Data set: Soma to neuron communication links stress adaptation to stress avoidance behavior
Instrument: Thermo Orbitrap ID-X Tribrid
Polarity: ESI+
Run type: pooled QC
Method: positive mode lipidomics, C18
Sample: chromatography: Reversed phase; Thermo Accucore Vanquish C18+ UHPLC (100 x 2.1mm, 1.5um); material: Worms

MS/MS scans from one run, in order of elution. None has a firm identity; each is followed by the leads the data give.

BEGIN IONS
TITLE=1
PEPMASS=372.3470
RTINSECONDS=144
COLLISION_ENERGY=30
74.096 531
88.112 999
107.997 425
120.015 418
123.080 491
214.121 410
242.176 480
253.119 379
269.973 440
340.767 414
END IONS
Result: Ion formula probably C22H46NO3+. The spectrum may be mixed.

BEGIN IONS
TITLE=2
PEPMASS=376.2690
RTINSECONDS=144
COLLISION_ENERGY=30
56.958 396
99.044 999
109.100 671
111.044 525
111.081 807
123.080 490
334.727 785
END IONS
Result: Ion formula probably C19H38NO6+. A better scan would help confirm this. The spectrum may be mixed.
Fragment ions: 123.080 C8H11O+; 111.081 C7H11O+; 111.044 C6H7O2+; 109.100 C8H13+; 99.044 C5H7O2+

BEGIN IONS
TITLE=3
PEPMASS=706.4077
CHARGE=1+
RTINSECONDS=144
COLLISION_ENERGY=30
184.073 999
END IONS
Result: Ion formula probably C38H61NO9P+. Another ion of the same compound would help confirm this.
Fragment ions: 184.073 C5H15NO4P+

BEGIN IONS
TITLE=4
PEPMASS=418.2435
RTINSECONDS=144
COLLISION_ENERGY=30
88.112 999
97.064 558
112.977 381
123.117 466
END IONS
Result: Ion formula probably C20H36NO8+. A better scan would help confirm this.
Fragment ions: 123.117 C9H15+; 97.064 C6H9O+; 88.112 C5H14N+

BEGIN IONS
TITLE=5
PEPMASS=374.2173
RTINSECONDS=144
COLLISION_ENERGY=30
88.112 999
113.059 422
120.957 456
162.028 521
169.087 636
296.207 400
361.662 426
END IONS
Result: Ion formula probably C18H32NO7+. A better scan would help confirm this. The spectrum may be mixed.

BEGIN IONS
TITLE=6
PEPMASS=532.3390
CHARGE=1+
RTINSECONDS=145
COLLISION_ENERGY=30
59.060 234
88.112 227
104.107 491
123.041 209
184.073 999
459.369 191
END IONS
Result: Small ions: 104.107 C5H14NO+, 88.112 C5H14N+, 59.060 C2H7N2+. Often a marker: 104.107 (choline); isomers are possible. The spectrum may be mixed.

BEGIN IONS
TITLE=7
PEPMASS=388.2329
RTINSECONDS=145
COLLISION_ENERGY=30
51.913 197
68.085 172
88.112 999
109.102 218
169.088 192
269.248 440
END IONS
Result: Ion formula probably C19H34NO7+. Another ion of the same compound would help confirm this. The spectrum may be mixed.
Fragment ions: 269.248 C17H33O2+; 169.088 C12H11N+•; 109.102 C8H13+; 88.112 C5H14N+

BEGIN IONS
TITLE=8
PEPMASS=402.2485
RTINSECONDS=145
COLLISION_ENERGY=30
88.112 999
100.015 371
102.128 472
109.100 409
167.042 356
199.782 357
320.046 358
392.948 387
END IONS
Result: Ion formula probably C20H36NO7+. A better scan would help confirm this. The spectrum may be mixed.
Fragment ions: 109.100 C8H13+; 102.128 C6H16N+; 88.112 C5H14N+

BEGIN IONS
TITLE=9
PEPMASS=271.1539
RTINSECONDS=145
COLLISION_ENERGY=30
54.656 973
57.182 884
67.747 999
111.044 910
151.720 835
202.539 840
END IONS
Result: Ion formula probably C14H23O5+. Another ion of the same compound would help confirm this. Much of the strong signal is not assigned to this ion. The spectrum may be mixed.

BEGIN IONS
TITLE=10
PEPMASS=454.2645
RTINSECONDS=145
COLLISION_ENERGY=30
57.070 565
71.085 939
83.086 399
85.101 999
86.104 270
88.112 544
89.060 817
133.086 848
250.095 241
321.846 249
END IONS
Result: Tentative formulas, best first: C20H40NO10+ 0.83. Under C20H40NO10+: fragment formulas: 133.086 C6H13O3+, 89.060 C4H9O2+, 85.101 C6H13+, 83.086 C6H11+, 71.085 C5H11+, 57.070 C4H9+. The spectrum may be mixed.

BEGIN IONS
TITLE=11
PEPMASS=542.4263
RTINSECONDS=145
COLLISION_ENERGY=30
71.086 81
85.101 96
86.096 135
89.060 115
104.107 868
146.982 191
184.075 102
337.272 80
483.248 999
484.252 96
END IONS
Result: Composition C27H60NO9+; not identified further. A better scan would help confirm this. The spectrum may be mixed.

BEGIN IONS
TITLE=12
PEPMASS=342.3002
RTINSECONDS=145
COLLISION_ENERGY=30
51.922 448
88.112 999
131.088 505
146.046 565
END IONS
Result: Ion formula probably C20H40NO3+. Much of the strong signal is not assigned to this ion. The spectrum may be mixed.

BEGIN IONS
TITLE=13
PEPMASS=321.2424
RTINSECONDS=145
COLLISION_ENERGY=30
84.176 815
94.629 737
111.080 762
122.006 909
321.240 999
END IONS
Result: Composition C20H33O3+; not identified further. A better scan would help confirm this. Much of the strong signal is not assigned to this ion. The spectrum may be mixed.

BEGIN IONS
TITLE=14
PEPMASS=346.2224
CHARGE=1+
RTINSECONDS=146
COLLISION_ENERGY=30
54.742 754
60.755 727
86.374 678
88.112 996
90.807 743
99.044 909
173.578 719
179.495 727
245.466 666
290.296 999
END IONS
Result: Ion formula probably C17H32NO6+. A better scan would help confirm this. Much of the strong signal is not assigned to this ion.

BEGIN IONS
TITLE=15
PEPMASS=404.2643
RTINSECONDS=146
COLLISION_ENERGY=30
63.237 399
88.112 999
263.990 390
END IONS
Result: Ion formula probably C20H38NO7+. A better scan would help confirm this. The spectrum may be mixed.
Fragment ions: 88.112 C5H14N+

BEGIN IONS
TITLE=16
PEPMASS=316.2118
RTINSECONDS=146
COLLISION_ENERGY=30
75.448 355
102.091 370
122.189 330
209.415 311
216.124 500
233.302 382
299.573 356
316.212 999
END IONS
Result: Ion formula probably C16H30NO5+. A better scan would help confirm this. The spectrum may be mixed.

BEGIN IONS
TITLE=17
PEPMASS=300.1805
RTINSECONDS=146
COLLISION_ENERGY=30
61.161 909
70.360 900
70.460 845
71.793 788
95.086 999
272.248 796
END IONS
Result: Ion formula probably C15H26NO5+. A better scan would help confirm this. Much of the strong signal is not assigned to this ion.

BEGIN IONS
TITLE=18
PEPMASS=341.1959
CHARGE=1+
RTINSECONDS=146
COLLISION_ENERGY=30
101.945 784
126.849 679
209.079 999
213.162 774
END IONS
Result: Ion formula probably C18H29O6+. A better scan would help confirm this. Much of the strong signal is not assigned to this ion. The spectrum may be mixed.

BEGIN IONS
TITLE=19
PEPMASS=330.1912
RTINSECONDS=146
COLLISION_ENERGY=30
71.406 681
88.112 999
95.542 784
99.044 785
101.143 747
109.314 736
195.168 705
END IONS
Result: Ion formula probably C16H28NO6+. Much of the strong signal is not assigned to this ion. The spectrum may be mixed.

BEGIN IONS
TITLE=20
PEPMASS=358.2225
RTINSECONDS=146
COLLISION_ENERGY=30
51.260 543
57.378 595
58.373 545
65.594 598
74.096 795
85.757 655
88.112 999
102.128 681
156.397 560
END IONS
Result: Ion formula probably C18H32NO6+. Another ion of the same compound would help confirm this. Much of the strong signal is not assigned to this ion. The spectrum may be mixed.

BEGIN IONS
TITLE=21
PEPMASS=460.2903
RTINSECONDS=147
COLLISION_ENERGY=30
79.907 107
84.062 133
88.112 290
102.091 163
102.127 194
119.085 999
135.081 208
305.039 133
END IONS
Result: Tentative formulas, best first: C23H42NO8+ 0.88. Under C23H42NO8+: main product ions: 135.081 C9H11O+, 119.085 C9H11+. The spectrum may be mixed.

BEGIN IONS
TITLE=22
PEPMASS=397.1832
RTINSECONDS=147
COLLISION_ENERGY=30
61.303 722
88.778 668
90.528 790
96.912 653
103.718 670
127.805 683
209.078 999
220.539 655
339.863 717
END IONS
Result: Ion formula probably C18H30NaO8+. Another ion of the same compound would help confirm this. Much of the strong signal is not assigned to this ion. The spectrum may be mixed.

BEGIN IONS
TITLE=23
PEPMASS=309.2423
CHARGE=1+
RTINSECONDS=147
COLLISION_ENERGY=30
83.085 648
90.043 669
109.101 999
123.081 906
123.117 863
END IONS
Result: Ion formula probably C19H33O3+. The spectrum may be mixed.
Fragment ions: 123.117 C9H15+; 123.081 C8H11O+; 109.101 C8H13+; 83.085 C6H11+
Candidates for C19H32O3 [M+H]+, with the chance of each: C=CC(C)(C)CCC(C)=CCC(C)(CC)C(=O)OCC1CO1: 0.05; 3-pentadec-1-enyloxolane-2,5-dione, CCCCCCCCCCCCCC=CC1CC(=O)OC1=O: 0.04; CC(C)=CCCC(C)=CCCC1(C)OC(C(C)(C)C)OC1=O: 0.04; other: 0.87

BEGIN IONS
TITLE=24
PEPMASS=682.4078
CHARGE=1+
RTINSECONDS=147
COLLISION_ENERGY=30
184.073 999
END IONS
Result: A weak lead: PS 30:4, C36H62NO10P, [M+H-H2O]+. A better scan would help confirm this.
Fragment ions: 184.073 C5H15NO4P+

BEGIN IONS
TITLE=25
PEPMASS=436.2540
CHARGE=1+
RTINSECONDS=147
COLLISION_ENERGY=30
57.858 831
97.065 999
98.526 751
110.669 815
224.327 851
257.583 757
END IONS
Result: Ion formula probably C20H38NO9+. Another ion of the same compound would help confirm this. Much of the strong signal is not assigned to this ion.

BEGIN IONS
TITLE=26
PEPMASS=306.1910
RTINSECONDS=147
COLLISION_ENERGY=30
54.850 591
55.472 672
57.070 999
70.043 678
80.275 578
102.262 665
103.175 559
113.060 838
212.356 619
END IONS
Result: Composition C14H28NO6+; not identified further. A better scan would help confirm this. Much of the strong signal is not assigned to this ion. The spectrum may be mixed.

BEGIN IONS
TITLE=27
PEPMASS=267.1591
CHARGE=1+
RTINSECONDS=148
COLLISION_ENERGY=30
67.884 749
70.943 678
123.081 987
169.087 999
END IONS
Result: Composition C15H23O4+; not identified further. A better scan would help confirm this. The spectrum may be mixed.
Fragment ions: 169.087 C9H13O3+ loss of C6H10O; 123.081 C8H11O+

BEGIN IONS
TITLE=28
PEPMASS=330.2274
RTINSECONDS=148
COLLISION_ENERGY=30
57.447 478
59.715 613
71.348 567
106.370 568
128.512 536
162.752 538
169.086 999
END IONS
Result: Ion formula probably C17H32NO5+. A better scan would help confirm this. Much of the strong signal is not assigned to this ion. The spectrum may be mixed.

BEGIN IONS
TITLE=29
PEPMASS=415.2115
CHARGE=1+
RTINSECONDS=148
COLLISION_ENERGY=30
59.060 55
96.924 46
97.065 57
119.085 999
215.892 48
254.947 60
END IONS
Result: Ion formula probably C24H31O6+. The spectrum may be mixed.
Fragment ions: 119.085 C9H11+; 97.065 C6H9O+
Candidates, with the chance of each: Schizandrin, COc1cc2c(c(OC)c1OC)-c1c(cc(OC)c(OC)c1OC)CC(C)(O)C(C)C2 as [M+H-H2O]+: 0.26; Dimethyldibenzylidene sorbitol, Cc1ccc(C2OC3COC(c4ccc(C)c(C)c4)OC3C(C(O)CO)O2)cc1C as [M+H]+: 0.05; other: 0.69

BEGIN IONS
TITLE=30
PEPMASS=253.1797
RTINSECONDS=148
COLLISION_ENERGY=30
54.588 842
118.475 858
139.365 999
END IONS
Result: Composition C15H25O3+; not identified further. A better scan would help confirm this. Much of the strong signal is not assigned to this ion. The spectrum may be mixed.

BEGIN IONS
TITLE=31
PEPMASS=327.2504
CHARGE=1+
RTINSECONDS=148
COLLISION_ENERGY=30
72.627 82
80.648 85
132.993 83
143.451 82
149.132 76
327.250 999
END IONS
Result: Composition C17H36NaO4+; not identified further. Another ion of the same compound would help confirm this. The spectrum may be mixed.

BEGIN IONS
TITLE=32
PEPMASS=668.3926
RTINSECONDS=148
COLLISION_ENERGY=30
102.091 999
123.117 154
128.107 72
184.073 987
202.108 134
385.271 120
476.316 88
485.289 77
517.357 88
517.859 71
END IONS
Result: Small ions: 128.107 C7H14NO+, 123.117 C9H15+, 102.091 C5H12NO+. The spectrum may be mixed.

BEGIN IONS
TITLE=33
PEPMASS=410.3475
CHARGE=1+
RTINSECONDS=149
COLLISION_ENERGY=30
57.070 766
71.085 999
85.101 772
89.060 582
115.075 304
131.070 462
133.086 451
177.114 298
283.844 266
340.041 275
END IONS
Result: C21H48NO6+; most likely C21H44O6 as [M+NH4]+. No structure assigned.
Fragment ions: 131.070 C6H11O3+; 115.075 C6H11O2+; 85.101 C6H13+; 71.085 C5H11+; 57.070 C4H9+
Candidates for C21H44O6 [M+NH4]+, with the chance of each: 2-[2-[2-[2-(2-undecoxyethoxy)ethoxy]ethoxy]ethoxy]ethanol, CCCCCCCCCCCOCCOCCOCCOCCOCCO: 0.46; CCCCCCCCCC(C)OCCOCCOCCOCCOCCO: 0.03; other: 0.51

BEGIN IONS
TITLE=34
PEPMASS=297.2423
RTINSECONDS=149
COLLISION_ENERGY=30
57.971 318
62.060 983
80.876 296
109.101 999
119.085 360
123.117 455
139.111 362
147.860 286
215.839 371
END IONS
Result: Ion formula probably C18H33O3+. Much of the strong signal is not assigned to this ion. The spectrum may be mixed.
